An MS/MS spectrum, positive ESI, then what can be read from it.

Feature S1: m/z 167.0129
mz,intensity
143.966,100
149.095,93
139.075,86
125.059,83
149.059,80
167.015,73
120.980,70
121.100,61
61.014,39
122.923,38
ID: Likely inorganic or metal-containing ion. A better scan would help confirm this. (p = 0.65). It comes off at 7.8 min.

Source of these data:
Mass spectrometer: LTQ Orbitrap Elite
Study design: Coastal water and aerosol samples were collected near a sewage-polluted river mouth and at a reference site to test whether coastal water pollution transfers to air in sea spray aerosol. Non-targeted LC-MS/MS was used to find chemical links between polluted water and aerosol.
Run type: blank
Study: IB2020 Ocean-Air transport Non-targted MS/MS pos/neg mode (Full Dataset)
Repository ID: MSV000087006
